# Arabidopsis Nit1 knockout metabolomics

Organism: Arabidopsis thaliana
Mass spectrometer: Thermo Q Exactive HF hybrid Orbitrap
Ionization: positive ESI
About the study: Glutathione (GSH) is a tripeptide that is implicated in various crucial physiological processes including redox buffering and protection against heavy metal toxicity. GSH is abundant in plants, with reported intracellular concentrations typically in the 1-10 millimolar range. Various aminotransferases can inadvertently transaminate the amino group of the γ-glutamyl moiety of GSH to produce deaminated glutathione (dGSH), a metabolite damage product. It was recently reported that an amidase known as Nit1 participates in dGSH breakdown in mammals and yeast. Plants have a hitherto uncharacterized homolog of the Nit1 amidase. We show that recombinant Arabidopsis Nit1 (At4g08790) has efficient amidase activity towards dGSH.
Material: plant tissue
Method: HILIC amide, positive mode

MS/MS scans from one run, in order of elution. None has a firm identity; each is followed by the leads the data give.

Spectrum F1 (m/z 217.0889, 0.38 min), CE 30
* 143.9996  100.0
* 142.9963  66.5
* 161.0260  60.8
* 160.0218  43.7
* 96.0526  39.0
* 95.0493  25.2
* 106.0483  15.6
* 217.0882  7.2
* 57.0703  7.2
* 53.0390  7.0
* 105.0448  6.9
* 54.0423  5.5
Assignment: Probably not a sample metabolite as such: magnesium adduct ion, MgC4H16N3O4Na+.

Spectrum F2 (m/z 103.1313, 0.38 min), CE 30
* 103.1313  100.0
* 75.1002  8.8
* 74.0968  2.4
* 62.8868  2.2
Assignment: Composition C6H16N+; not identified further. What was isolated is the M+1 isotope of that ion.

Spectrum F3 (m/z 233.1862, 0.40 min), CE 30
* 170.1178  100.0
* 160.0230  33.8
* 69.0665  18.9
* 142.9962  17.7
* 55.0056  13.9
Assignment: Best ion formula, uncertain: C11H25N2O3+.
Peaks:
- 170.1178 C9H16NO2+ (C2H9NO lost)

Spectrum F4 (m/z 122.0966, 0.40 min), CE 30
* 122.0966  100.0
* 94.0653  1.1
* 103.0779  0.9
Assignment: Composition C8H12N+; not identified further. This scan alone may not settle the call.
Peaks:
- 122.0966 C8H12N+ (precursor)
- 94.0653 C6H8N+ (C2H4 lost)

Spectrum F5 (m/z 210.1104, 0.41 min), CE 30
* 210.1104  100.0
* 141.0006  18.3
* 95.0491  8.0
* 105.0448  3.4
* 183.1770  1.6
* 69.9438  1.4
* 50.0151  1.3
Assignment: Best ion formula, uncertain: C9H17NNaO3+. This ion alone may not settle the call.

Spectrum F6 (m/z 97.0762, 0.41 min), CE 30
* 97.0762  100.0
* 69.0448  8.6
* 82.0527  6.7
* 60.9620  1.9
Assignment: Ion C5H9N2+, likely [M+H]+ of C5H8N2; structure open.
Structure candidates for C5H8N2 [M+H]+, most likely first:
- 2-ethyl-1H-imidazole, CCc1ncc[nH]1: 43%
- 5-ethyl-1H-imidazole, CCc1cnc[nH]1: 12%
- 5-ethyl-1,2-dihydroimidazole, CCC1=C=NCN1: 5%
- 1-ethylimidazole, CCn1ccnc1: 4%
- none of these: 36%
Peaks:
- 97.0762 C5H9N2+ (precursor)
- 69.0448 C3H5N2+ (C2H4 lost)

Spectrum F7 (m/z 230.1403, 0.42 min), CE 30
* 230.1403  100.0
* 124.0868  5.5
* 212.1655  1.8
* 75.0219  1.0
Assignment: Best ion formula, uncertain: C12H16N5+.
Peaks:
- 230.1403 C12H16N5+ (precursor)
- 124.0868 C6H10N3+

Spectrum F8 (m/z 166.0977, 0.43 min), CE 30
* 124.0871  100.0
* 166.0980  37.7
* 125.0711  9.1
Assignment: Ion C8H12N3O+, likely [M+H]+ of C8H11N3O; structure open.
Peaks:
- 166.0980 C8H12N3O+ (precursor)
- 125.0711 C6H9N2O+ (C2H3N lost)
- 124.0871 C6H10N3+ (C2H2O lost)
